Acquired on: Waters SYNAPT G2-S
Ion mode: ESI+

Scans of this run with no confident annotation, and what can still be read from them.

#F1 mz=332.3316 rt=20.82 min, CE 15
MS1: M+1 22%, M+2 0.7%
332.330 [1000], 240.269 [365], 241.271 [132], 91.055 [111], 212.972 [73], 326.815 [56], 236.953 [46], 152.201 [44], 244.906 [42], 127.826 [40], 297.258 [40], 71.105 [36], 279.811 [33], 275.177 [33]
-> Tentatively Benzyl-dimethyl-tetradecylammonium, CCCCCCCCCCCCCC[N+](C)(C)Cc1ccccc1 or a related isomer (C23H42N, [M]+). This scan alone may not settle the call. Confidence 0.58.
Structure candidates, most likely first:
  Benzyl-dimethyl-tetradecylammonium, CCCCCCCCCCCCCC[N+](C)(C)Cc1ccccc1 as [M]+ 0.58
  Piptamine(antibiotic), CCCCCCCCCCCCCCCN(C)Cc1ccccc1 as [M+H]+ 0.06
  N-benzylhexadecan-1-amine, CCCCCCCCCCCCCCCCNCc1ccccc1 as [M+H]+ 0.05
  not listed 0.31
Peak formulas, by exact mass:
  332.330: precursor
  240.269: C16H34N+
  91.055: C7H7+

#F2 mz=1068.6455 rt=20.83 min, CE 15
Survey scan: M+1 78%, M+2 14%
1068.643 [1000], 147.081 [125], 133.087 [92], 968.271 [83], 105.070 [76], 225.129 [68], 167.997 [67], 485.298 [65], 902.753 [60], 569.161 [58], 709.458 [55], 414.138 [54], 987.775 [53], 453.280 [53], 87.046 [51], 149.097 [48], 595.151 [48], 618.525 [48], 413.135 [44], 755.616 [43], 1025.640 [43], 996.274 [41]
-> Precursor loses HNCO to 1025.640. No formula scored well. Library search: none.

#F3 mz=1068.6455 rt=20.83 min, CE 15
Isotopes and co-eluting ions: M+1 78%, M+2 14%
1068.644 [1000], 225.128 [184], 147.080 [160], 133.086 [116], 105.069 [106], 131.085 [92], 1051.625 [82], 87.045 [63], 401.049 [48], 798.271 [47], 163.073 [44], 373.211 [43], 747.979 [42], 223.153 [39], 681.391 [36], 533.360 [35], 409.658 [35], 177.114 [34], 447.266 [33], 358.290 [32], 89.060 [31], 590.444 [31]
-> Precursor loses NH3 to 1051.625. No formula scored well. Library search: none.

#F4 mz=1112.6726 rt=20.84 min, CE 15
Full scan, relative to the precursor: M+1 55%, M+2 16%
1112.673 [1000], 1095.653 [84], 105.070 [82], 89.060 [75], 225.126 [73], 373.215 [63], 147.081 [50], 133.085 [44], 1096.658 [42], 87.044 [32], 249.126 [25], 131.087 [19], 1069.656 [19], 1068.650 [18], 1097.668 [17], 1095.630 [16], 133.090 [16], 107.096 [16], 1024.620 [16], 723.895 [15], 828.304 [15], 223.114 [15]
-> Precursor loses HNCO to 1069.656. No formula scored well. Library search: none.

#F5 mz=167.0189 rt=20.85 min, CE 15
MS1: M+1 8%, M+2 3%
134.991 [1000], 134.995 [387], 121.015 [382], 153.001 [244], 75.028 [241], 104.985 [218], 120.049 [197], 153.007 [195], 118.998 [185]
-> Reads as magnesium adduct ion (MgC3H10NO3Cl+). Confidence 0.57.

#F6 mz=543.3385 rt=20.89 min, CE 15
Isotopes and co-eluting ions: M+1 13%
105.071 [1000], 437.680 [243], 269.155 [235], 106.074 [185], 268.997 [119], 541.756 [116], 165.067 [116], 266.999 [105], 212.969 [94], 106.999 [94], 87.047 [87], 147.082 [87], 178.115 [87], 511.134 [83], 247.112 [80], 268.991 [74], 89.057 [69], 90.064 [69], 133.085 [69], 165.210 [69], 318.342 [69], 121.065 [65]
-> Likely multiply charged ion. This ion alone may not settle the call. Confidence 0.90.

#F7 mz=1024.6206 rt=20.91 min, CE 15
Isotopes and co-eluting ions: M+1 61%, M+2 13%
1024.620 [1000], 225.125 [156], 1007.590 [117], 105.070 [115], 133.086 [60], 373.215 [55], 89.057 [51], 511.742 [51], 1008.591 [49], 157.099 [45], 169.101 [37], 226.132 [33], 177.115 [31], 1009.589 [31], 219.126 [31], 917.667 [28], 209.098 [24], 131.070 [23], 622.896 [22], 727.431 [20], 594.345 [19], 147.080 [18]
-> Precursor loses NH3 to 1007.590. No formula scored well. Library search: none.

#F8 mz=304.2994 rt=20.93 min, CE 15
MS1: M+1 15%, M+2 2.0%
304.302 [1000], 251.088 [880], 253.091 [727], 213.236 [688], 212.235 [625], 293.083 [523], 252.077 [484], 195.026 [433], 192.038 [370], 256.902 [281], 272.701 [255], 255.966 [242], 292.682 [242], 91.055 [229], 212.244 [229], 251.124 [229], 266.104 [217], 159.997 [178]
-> Best ion formula, uncertain: C21H38N+. Some main peaks are unassigned, so the spectrum may be mixed.

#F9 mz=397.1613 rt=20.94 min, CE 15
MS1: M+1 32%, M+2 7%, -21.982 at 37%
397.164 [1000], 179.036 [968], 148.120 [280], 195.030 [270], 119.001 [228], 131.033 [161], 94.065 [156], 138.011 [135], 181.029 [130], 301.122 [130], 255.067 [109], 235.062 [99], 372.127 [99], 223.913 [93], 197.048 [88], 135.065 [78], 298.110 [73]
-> No formula scored well. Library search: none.

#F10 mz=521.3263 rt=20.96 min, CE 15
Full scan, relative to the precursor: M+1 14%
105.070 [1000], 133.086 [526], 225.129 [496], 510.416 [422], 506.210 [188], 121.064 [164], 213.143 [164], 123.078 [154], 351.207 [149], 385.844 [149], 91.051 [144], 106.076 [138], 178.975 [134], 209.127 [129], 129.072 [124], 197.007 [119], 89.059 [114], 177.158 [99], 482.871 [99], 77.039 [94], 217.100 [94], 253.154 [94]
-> No formula scored well. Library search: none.

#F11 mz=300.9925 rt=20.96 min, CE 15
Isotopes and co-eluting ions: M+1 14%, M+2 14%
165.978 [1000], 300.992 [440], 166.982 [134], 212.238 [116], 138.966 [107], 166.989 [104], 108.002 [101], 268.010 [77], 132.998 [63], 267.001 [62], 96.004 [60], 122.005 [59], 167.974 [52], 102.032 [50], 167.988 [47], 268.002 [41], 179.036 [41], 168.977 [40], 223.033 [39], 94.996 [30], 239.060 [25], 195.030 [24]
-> C14H9N2S3+; most likely C14H8N2S3 as [M+H]+. No structure assigned. Confidence 0.79.
Peak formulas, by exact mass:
  300.992: precursor
  165.978: C7H4NS2+
  122.005: C6H4NS+
  102.032: C7H4N+

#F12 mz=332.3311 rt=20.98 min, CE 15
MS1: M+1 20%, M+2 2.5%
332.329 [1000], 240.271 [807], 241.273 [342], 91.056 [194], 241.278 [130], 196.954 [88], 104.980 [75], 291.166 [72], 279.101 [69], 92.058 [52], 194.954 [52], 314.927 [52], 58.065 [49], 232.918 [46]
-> Best ion formula, uncertain: C23H42N+. This scan alone may not settle the call.

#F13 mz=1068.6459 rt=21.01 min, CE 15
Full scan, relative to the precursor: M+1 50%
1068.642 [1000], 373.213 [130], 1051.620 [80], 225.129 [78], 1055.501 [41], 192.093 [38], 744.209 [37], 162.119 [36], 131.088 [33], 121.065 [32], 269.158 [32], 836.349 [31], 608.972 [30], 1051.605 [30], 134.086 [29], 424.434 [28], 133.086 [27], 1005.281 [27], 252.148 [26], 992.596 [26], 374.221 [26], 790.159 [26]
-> Precursor loses NH3 to 1051.620. No formula scored well. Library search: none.

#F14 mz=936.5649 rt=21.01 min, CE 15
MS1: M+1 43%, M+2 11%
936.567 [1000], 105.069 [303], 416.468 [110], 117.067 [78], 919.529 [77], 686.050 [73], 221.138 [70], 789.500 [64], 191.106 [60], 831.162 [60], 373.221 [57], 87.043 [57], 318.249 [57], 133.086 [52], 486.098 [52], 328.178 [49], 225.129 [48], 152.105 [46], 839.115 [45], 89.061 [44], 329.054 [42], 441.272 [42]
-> Precursor loses NH3 to 919.529. No formula scored well. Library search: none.

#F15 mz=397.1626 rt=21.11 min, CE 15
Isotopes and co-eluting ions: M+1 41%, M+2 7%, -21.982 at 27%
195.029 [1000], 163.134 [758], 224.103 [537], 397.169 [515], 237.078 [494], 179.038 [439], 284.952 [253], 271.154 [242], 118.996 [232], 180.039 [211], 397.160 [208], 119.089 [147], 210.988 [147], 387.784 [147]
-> No formula scored well. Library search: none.

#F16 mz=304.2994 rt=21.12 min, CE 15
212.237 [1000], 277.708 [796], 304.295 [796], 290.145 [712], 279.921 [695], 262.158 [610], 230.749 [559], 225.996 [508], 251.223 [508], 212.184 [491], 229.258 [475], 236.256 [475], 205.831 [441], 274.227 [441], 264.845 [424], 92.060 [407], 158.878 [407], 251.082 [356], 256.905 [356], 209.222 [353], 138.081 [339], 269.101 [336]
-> Best ion formula, uncertain: C21H38N+. Some main peaks are unassigned, so the spectrum may be mixed.

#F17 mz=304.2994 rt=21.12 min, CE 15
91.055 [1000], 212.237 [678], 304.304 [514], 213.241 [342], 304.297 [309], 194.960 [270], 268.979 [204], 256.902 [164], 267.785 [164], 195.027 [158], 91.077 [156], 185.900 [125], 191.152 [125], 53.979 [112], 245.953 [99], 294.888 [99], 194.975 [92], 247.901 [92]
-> Benzododecinium, CCCCCCCCCCCC[N+](C)(C)Cc1ccccc1 or a close isomer (C21H38N, [M]+).

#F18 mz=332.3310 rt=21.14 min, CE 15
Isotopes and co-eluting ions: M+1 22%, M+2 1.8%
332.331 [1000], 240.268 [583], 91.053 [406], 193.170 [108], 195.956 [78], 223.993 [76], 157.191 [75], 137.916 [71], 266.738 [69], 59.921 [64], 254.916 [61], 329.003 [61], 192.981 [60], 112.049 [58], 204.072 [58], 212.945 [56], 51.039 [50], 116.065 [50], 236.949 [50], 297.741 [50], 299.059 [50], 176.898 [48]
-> Tentatively Benzyl-dimethyl-tetradecylammonium, CCCCCCCCCCCCCC[N+](C)(C)Cc1ccccc1 or a related isomer (C23H42N, [M]+). Likely class: Benzene and substituted derivatives. Confidence 0.62.
Structure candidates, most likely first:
  Benzyl-dimethyl-tetradecylammonium, CCCCCCCCCCCCCC[N+](C)(C)Cc1ccccc1 as [M]+ 0.62
  Piptamine(antibiotic), CCCCCCCCCCCCCCCN(C)Cc1ccccc1 as [M+H]+ 0.09
  N-benzylhexadecan-1-amine, CCCCCCCCCCCCCCCCNCc1ccccc1 as [M+H]+ 0.07
  not listed 0.22
Peak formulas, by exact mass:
  332.331: precursor
  240.268: C16H34N+
  91.053: C7H7+

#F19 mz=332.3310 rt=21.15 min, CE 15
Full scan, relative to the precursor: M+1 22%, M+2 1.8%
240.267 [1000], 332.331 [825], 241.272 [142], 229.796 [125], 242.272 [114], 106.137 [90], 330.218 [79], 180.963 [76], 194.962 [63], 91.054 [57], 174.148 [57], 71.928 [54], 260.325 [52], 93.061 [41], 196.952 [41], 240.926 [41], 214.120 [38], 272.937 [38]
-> Tentatively Benzyl-dimethyl-tetradecylammonium, CCCCCCCCCCCCCC[N+](C)(C)Cc1ccccc1 or a related isomer (C23H42N, [M]+). This scan alone may not settle the call. Confidence 0.58.
Structure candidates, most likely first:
  Benzyl-dimethyl-tetradecylammonium, CCCCCCCCCCCCCC[N+](C)(C)Cc1ccccc1 as [M]+ 0.58
  Piptamine(antibiotic), CCCCCCCCCCCCCCCN(C)Cc1ccccc1 as [M+H]+ 0.07
  N-benzylhexadecan-1-amine, CCCCCCCCCCCCCCCCNCc1ccccc1 as [M+H]+ 0.06
  not listed 0.29
Peak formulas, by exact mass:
  332.331: precursor
  240.267: C16H34N+
  91.054: C7H7+

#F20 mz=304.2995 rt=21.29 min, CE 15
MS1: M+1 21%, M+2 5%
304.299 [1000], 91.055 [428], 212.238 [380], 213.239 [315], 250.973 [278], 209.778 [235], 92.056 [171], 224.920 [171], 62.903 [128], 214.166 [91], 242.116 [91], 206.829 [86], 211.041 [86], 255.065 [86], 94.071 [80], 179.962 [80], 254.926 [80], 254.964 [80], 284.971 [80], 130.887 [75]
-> [M]+ of C21H38N; probably Benzododecinium, CCCCCCCCCCCC[N+](C)(C)Cc1ccccc1 or a near isomer.

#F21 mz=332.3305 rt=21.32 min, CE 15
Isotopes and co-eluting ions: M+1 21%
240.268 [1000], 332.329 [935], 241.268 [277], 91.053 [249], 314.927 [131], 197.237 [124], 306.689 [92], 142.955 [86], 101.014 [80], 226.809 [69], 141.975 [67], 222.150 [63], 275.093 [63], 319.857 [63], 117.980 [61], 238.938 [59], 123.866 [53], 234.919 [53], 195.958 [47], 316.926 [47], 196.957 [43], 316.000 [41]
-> Tentatively Benzyl-dimethyl-tetradecylammonium, CCCCCCCCCCCCCC[N+](C)(C)Cc1ccccc1 or a related isomer (C23H42N, [M]+). Confidence 0.62.
Structure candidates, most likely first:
  Benzyl-dimethyl-tetradecylammonium, CCCCCCCCCCCCCC[N+](C)(C)Cc1ccccc1 as [M]+ 0.62
  N-benzylhexadecan-1-amine, CCCCCCCCCCCCCCCCNCc1ccccc1 as [M+H]+ 0.09
  Piptamine(antibiotic), CCCCCCCCCCCCCCCN(C)Cc1ccccc1 as [M+H]+ 0.04
  not listed 0.25
Peak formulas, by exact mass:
  332.329: precursor
  240.268: C16H34N+
  91.053: C7H7+

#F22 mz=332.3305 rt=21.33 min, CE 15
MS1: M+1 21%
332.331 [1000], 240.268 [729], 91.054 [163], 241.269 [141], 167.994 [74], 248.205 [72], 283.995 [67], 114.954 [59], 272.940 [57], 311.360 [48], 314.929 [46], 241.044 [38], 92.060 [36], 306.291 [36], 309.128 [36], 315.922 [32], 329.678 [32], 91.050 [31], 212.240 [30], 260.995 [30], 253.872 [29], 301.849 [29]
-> Tentatively Benzyl-dimethyl-tetradecylammonium, CCCCCCCCCCCCCC[N+](C)(C)Cc1ccccc1 or a related isomer (C23H42N, [M]+). Likely class: Benzene and substituted derivatives. This scan alone may not settle the call. Confidence 0.58.
Structure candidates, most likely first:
  Benzyl-dimethyl-tetradecylammonium, CCCCCCCCCCCCCC[N+](C)(C)Cc1ccccc1 as [M]+ 0.58
  N-benzylhexadecan-1-amine, CCCCCCCCCCCCCCCCNCc1ccccc1 as [M+H]+ 0.07
  Piptamine(antibiotic), CCCCCCCCCCCCCCCN(C)Cc1ccccc1 as [M+H]+ 0.03
  not listed 0.32
Peak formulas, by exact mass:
  332.331: precursor
  240.268: C16H34N+
  91.054: C7H7+
